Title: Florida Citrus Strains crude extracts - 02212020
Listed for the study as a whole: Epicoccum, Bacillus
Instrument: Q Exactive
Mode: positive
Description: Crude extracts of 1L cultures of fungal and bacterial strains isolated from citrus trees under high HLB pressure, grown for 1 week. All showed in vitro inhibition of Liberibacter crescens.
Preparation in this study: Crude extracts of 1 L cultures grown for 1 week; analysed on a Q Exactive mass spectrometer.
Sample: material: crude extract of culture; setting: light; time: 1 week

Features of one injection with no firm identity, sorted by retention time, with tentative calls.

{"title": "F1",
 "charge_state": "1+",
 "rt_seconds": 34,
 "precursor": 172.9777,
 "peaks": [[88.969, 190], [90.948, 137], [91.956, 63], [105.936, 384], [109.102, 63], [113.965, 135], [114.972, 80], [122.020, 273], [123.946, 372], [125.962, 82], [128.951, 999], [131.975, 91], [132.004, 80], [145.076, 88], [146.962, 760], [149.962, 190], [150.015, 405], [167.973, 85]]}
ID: Reads as inorganic or metal-containing ion.

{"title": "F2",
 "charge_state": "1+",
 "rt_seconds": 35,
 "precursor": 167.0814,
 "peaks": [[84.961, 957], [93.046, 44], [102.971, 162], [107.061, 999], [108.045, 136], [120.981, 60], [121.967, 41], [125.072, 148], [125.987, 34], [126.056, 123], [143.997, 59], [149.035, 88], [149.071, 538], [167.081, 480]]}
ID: Mass differences fit H2O to 149.071, C2H2O to 125.072, C2H4O2 to 107.061. Ion C8H11N2O2+, likely [M+H]+ of C8H10N2O2; structure open.

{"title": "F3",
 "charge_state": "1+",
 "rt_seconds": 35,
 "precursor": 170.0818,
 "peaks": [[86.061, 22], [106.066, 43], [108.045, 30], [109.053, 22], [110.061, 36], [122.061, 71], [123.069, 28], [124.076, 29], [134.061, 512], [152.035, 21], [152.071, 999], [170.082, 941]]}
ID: Mass differences fit H2O to 152.071, 2 H2O to 134.061. Likely pyridoxine, Cc1ncc(CO)c(CO)c1O (C8H11NO3, [M+H]+).
Candidates for C8H11NO3 [M+H]+, with the chance of each: pyridoxine, Cc1ncc(CO)c(CO)c1O 0.77; not listed 0.23

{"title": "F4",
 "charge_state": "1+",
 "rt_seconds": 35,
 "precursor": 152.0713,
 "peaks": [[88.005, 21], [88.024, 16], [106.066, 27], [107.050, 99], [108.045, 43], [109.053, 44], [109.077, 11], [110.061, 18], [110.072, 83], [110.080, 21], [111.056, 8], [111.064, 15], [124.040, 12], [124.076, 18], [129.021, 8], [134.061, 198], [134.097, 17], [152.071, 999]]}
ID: Mass differences fit H2O to 134.061, CH3NO to 107.050, CH2O2 to 106.066. Ion C8H10NO2+, likely [M+H]+ of C8H9NO2; structure open.

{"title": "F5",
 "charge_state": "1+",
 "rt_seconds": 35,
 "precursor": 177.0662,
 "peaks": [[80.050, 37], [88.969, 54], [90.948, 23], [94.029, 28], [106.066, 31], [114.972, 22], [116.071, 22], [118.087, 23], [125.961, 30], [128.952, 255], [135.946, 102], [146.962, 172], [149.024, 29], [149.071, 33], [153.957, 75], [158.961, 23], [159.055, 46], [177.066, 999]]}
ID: Mass differences fit H2O to 159.055, CO to 149.071. Fragments with one fitting formula: 106.066 C7H8N+, 94.029 C5H4NO+, 80.050 C5H6N+.

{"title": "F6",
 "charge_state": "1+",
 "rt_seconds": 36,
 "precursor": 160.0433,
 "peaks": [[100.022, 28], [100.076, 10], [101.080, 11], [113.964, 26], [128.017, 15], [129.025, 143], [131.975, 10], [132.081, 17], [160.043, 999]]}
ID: Mass differences fit CH4O to 128.017, C2H4O2 to 100.022. Fragments with one fitting formula: 100.076 C5H10NO+. Formula candidates: C6H10NO2S+ (61% of fragment height).

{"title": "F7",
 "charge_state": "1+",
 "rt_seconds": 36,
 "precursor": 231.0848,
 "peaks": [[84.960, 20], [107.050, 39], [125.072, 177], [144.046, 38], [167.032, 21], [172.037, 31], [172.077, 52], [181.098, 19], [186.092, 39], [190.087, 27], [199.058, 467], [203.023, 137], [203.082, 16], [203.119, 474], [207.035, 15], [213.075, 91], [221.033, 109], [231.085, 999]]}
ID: Mass differences fit H2O to 213.075, CH4O to 199.058. Fragments with one fitting formula: 125.072 C6H9N2O+, 107.050 C7H7O+.

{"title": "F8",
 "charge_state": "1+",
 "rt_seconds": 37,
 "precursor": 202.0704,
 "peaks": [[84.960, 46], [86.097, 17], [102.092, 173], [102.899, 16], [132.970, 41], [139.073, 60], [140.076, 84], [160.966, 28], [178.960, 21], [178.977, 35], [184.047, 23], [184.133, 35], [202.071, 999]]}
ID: Ion formula probably C7H9N5NaO+. Another ion of the same compound would help confirm this.

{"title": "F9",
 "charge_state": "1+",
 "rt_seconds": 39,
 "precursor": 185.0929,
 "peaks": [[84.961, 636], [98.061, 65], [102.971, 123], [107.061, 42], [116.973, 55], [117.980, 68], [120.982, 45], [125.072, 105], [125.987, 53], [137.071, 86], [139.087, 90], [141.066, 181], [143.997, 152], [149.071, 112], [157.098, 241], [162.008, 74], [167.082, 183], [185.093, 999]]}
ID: Mass differences fit H2O to 167.082, CO to 157.098, 2 H2O to 149.071, C2H4O2 to 125.072. Ion formula C8H13N2O3+; adduct and structure open.

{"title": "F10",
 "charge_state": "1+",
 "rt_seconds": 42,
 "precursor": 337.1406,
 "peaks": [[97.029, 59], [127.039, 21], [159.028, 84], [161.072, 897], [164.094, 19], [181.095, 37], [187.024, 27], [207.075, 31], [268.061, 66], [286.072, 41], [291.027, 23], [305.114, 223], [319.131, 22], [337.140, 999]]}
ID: Mass differences fit CH4O to 305.114. Ion formula probably C16H21N2O6+. The call may need more than this one scan.

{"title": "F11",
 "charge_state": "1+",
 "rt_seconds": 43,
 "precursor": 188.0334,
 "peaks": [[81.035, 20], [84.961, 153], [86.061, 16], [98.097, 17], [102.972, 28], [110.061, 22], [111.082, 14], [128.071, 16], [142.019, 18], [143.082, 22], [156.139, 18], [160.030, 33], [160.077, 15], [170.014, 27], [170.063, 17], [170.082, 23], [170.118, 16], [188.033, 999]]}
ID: Fragments with one fitting formula: 81.035 C5H5O+.

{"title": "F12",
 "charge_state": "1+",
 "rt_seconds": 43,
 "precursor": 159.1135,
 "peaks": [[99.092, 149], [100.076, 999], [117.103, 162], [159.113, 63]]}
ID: Mass differences fit C2H2O to 117.103, C2H4O2 to 99.092. Likely N-(3-acetamidopropyl)acetamide, CC(=O)NCCCNC(C)=O (C7H14N2O2, [M+H]+). Class: Carboxylic acids and derivatives.
Candidates for C7H14N2O2 [M+H]+, with the chance of each: N-(3-acetamidopropyl)acetamide, CC(=O)NCCCNC(C)=O 0.72; not listed 0.28

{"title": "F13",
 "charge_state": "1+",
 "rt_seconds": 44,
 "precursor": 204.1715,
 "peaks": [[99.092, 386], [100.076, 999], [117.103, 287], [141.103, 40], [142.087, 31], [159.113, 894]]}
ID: Mass differences fit C2H7N to 159.113. Ion formula probably C9H22N3O2+.

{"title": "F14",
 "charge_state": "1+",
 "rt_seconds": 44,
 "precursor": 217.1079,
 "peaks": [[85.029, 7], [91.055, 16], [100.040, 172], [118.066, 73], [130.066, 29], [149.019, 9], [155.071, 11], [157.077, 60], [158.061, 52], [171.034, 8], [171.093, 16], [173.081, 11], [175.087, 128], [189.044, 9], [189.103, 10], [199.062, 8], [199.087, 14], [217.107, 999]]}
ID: Ion formula probably C10H17O5+. The call may need more than this one scan.

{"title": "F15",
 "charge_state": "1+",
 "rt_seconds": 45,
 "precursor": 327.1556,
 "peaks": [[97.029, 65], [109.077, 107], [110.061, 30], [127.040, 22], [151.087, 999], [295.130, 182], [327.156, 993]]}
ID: Mass differences fit CH4O to 295.130. Ion formula probably C15H23N2O6+. Another ion of the same compound would help confirm this.

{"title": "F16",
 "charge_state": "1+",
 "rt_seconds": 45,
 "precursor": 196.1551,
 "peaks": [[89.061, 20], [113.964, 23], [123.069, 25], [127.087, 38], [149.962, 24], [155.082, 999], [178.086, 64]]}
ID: Ion formula probably C8H22NO4+. The call may need more than this one scan. Much of the strong signal is not assigned to this ion.

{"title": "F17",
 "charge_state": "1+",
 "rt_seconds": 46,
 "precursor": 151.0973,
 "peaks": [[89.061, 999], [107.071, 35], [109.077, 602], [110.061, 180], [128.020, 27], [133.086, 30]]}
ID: Likely Triethylene glycol, OCCOCCOCCO (C6H14O4, [M+H]+).
Candidates for C6H14O4 [M+H]+, with the chance of each: Triethylene glycol, OCCOCCOCCO 0.77; not listed 0.23

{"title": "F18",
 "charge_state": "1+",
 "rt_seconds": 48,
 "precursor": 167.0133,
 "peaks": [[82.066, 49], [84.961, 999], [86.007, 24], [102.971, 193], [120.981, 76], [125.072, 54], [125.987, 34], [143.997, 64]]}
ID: Probably not a sample metabolite as such: calcium adduct ion, CaC5H7N2O2+.

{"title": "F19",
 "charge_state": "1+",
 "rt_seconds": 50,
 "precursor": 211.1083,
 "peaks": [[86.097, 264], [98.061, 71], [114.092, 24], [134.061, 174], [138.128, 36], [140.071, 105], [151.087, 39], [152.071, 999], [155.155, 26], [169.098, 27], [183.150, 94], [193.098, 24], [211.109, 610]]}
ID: [M+H]+ of C10H14N2O3; best candidate, uncertain: CC(=O)NCc1c(CO)cnc(C)c1O.
Candidates for C10H14N2O3 [M+H]+, with the chance of each: CC(=O)NCc1c(CO)cnc(C)c1O 0.60; CC(=O)NCc1c(C)cc(C)n(O)c1=O 0.04; not listed 0.36

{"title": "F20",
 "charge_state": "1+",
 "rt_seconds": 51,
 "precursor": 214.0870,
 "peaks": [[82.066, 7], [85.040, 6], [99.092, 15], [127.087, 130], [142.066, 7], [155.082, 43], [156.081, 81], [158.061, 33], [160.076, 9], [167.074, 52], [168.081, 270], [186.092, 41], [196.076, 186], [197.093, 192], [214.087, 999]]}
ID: Mass differences fit H2O to 196.076, CO to 186.092, CH2O2 to 168.081. Ion C13H12NO2+, likely [M+H]+ of C13H11NO2; structure open.

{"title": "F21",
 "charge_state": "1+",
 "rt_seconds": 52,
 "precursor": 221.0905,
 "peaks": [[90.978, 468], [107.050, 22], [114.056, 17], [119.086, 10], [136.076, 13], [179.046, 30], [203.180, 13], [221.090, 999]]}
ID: Ion formula probably C9H14N2NaO3+. Another ion of the same compound would help confirm this.

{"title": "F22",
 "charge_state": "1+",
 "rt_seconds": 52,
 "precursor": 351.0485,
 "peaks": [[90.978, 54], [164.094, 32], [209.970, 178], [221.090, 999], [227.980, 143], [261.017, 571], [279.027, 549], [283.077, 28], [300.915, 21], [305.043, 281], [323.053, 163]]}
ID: Mass differences fit CO to 323.053, CH2O2 to 305.043.

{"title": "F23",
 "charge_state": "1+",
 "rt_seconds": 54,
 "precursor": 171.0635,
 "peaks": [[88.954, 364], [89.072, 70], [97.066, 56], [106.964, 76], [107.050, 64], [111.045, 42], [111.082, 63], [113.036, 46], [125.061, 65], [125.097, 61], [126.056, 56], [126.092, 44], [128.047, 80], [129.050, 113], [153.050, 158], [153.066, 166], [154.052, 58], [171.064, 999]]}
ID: Fragments with one fitting formula: 126.056 C6H8NO2+.

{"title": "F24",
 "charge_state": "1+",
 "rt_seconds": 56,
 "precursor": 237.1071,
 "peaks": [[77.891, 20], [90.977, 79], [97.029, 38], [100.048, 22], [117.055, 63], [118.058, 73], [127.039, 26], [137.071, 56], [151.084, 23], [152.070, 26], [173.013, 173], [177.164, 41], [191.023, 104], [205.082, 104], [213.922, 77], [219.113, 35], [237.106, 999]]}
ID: Fragments with one fitting formula: 117.055 C5H9O3+.

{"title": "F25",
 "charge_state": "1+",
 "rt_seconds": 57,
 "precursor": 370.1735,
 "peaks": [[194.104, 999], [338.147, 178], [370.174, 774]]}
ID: Mass differences fit CH4O to 338.147. Ion formula probably C15H24N5O6+.
